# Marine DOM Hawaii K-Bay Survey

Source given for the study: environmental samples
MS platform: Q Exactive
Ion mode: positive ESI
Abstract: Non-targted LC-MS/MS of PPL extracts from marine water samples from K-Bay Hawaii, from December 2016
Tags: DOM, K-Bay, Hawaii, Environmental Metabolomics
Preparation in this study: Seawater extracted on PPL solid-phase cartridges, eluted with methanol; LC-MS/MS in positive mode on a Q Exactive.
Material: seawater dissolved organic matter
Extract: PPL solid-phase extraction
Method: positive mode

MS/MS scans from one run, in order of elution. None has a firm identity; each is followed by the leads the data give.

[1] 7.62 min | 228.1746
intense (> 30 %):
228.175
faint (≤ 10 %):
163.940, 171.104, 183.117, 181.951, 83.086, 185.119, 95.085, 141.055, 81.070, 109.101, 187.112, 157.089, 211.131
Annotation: Fragment formulas: 183.117 C14H15+, 83.086 C6H11+. Tentative composition C16H22N+. Confidence 0.72.

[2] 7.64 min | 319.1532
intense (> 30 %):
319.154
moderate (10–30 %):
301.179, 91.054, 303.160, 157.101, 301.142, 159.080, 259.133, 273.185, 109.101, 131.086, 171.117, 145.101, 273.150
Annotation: Fragments: 301.142 C18H21O4+, 157.101 C12H13+, 91.054 C7H7+. Tentative composition C18H23O5+. Confidence 0.90.
Chance of each structure for C18H22O5 [M+H]+: 3-hydroxy-5,17-dioxo-4,5-secoestra-2,10-diene-3-oic acid, CC12CCC3C(=CC=C(O)C(=O)O)C(=O)CCC3C1CCC2=O: 0.10; Laurycolactone A, CC1=CC(=O)C2(C)C1CC(=O)C1(C)C3C(=O)OC(C3C)C(O)C21: 0.05; CC1CC(=O)C2CC(=O)C3CC4OC(=O)C(C)C4C3C2(C)C1=O: 0.03; something else: 0.82

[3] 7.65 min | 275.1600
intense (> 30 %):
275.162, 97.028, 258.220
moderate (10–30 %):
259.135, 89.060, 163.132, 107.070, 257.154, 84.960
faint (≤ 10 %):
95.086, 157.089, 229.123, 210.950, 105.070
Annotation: Fragments with one fitting formula: 163.132 C8H19O3+, 107.070 C4H11O3+, 89.060 C4H9O2+.

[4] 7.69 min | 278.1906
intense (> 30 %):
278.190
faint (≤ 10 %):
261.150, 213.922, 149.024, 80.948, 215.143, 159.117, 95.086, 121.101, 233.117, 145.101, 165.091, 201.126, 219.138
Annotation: Assigned ions: 159.117 C12H15+, 145.101 C11H13+, 121.101 C9H13+, 95.086 C7H11+. Tentative composition C20H24N+.

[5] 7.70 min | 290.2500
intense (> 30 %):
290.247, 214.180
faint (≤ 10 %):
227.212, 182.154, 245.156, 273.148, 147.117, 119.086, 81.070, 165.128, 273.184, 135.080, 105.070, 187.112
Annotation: Assigned ions: 182.154 C11H20NO+, 147.117 C11H15+. Tentative composition C19H32NO+.

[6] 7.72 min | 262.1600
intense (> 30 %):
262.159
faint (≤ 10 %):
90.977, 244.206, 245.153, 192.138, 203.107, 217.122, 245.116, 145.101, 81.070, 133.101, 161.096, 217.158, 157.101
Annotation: Fragments with one fitting formula: 157.101 C12H13+, 81.070 C6H9+.

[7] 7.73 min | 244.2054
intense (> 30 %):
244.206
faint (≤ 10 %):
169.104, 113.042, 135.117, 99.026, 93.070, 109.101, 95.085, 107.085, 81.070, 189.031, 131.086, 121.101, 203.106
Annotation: Main product ions: 135.117 C10H15+, 109.101 C8H13+, 95.085 C7H11+, 93.070 C7H9+. Tentative composition C17H26N+.

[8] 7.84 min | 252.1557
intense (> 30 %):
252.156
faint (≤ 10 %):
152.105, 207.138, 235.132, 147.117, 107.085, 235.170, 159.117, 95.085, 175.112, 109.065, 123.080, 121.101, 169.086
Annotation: [M+Na]+ of C12H23NO3; best candidate, uncertain: Icaridin, CCC(C)OC(=O)N1CCCCC1CCO. This ion alone may not settle the call. Confidence 0.66.

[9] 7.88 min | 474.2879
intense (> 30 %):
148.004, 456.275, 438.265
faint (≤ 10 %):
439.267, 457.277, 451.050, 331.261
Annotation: Formula candidates: C24H44NO6S+ 0.60. If right, neutral C24H43NO6S, [M+H]+. If C24H44NO6S+: fragments: 456.275 C24H42NO5S+, 438.265 C24H40NO4S+, 331.261 C22H35O2+. Neutral losses: 2 H2O to 438.265.

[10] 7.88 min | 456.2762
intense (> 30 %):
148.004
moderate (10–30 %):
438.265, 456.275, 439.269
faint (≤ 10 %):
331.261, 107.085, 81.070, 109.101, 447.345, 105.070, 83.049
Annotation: Tentatively the lipid FA 20:1;O amide of taurine (C22H43NO5S, [M+Na]+). This ion alone may not settle the call. Confidence 0.70.

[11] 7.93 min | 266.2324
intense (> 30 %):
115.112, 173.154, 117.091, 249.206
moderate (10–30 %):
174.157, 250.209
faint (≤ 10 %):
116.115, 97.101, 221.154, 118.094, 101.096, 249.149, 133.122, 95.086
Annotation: Fragment formulas: 249.206 C13H29O4+, 173.154 C10H21O2+, 117.091 C6H13O2+, 115.112 C7H15O+. [M+NH4]+ of C13H28O4; best candidate, uncertain: Tri(propylene glycol) butyl ether, CCCCOCC(C)OCC(C)OCC(C)O. Class: Organooxygen compounds. Confidence 0.70.
Chance of each structure for C13H28O4 [M+NH4]+: Tri(propylene glycol) butyl ether, CCCCOCC(C)OCC(C)OCC(C)O: 0.70; 3-[3-(3-butoxypropoxy)propoxy]propan-1-ol, CCCCOCCCOCCCOCCCO: 0.08; something else: 0.22

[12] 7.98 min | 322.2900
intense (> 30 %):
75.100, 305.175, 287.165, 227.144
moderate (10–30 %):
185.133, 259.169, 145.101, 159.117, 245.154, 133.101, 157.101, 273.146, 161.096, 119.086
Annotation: Fragments with one fitting formula: 119.086 C9H11+.

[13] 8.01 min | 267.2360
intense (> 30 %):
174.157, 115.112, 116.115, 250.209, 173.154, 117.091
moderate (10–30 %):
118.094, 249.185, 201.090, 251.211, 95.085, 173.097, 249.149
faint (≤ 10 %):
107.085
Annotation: Neutral losses: NH3 to 250.209.

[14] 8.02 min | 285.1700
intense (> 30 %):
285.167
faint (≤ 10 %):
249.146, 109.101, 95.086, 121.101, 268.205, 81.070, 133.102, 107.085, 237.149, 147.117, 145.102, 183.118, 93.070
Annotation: Fragments with one fitting formula: 121.101 C9H13+, 109.101 C8H13+, 95.086 C7H11+.

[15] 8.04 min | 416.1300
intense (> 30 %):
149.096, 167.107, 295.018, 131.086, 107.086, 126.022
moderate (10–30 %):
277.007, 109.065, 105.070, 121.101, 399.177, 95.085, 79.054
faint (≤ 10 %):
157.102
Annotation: Fragments with one fitting formula: 131.086 C10H11+, 107.086 C8H11+, 105.070 C8H9+.

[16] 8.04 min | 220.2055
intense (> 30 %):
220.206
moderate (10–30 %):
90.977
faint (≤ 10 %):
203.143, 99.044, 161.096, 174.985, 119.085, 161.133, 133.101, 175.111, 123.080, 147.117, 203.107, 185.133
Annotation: Peaks explained: 161.133 C12H17+, 133.101 C10H13+, 119.085 C9H11+. Tentative composition C15H26N+.

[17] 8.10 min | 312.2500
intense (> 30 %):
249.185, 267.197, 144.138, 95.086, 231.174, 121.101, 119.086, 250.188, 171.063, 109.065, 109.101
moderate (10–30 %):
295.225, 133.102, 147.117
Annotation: Neutral losses: NH3 to 295.225. Fragments with one fitting formula: 109.101 C8H13+, 95.086 C7H11+.

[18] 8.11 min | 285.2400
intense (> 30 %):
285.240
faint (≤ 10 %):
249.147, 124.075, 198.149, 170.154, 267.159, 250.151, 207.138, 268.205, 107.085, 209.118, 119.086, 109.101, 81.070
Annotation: Fragments with one fitting formula: 81.070 C6H9+.

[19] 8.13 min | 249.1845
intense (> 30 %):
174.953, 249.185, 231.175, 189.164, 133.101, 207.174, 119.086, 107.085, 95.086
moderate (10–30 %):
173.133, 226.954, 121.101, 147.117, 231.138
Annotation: Main product ions: 231.175 C16H23O+, 189.164 C14H21+. The ion is C16H25O2+. Confidence 1.00.

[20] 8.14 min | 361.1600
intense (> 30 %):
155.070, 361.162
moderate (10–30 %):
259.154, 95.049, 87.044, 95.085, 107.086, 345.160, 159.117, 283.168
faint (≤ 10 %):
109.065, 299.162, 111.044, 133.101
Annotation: Fragments with one fitting formula: 107.086 C8H11+, 95.085 C7H11+, 87.044 C4H7O2+.

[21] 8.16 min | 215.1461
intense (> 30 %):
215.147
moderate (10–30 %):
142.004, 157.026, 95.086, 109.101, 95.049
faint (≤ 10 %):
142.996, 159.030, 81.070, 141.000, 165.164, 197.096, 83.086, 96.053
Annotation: Tentative composition C12H23OS+. This scan alone may not settle the call.

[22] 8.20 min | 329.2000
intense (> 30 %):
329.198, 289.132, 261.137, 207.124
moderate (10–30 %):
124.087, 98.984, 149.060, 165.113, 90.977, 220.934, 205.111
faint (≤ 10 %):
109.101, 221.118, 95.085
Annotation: Neutral losses: C5H8 to 261.137. Fragments with one fitting formula: 109.101 C8H13+, 95.085 C7H11+.

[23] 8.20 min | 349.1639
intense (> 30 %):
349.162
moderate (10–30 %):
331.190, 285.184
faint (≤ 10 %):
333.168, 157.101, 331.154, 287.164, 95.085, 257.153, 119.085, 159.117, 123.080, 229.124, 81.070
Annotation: Main product ions: 331.154 C19H23O5+, 287.164 C18H23O3+, 257.153 C17H21O2+, 157.101 C12H13+, 119.085 C9H11+, 95.085 C7H11+. C19H25O6+; most likely C19H24O6 as [M+H]+. No structure assigned. Confidence 0.75.

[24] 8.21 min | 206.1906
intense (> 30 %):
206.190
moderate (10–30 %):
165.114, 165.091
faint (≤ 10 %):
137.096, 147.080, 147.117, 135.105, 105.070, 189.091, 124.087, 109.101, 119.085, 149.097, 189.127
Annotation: Fragment formulas: 147.117 C11H15+, 109.101 C8H13+, 105.070 C8H9+. C14H24N+; most likely C14H23N as [M+H]+. No structure assigned.

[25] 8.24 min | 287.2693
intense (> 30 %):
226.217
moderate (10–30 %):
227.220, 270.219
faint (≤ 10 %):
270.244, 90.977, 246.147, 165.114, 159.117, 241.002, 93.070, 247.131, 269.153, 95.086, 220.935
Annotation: Formula candidates: C16H35N2O2+ 0.48.

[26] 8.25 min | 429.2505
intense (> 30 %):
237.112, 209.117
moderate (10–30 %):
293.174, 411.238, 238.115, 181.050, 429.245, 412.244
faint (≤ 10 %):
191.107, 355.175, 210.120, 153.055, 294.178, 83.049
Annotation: C22H37O8+; most likely C22H36O8 as [M+H]+. No structure assigned. Confidence 0.90.

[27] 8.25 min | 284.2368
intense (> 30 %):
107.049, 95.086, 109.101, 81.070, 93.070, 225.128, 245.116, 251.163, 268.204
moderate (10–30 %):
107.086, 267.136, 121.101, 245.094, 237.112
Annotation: Fragments with one fitting formula: 109.101 C8H13+, 95.086 C7H11+, 81.070 C6H9+.

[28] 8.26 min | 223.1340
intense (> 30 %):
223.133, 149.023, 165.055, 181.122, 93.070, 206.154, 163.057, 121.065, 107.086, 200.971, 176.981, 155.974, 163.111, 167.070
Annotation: Peaks explained: 181.122 C11H17O2+, 165.055 C9H9O3+, 163.111 C11H15O+, 121.065 C8H9O+, 107.086 C8H11+, 93.070 C7H9+. C13H19O3+; most likely C13H18O3 as [M+H]+. No structure assigned. Confidence 0.76.

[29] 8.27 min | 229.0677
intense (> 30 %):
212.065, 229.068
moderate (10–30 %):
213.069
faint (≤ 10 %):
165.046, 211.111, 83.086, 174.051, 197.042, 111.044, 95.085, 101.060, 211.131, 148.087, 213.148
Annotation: Tentative composition C14H13OS+. This spectrum alone may not be enough to confirm it. Confidence 0.70.
Chance of each structure for C14H12OS [M+H]+: 2,8-dimethyldibenzothiophene 5-oxide, Cc1ccc2c(c1)-c1cc(C)ccc1S2=O: 0.11; 2-methyl-9H-thioxanthene 10-oxide, Cc1ccc2c(c1)Cc1ccccc1S2=O: 0.03; something else: 0.86
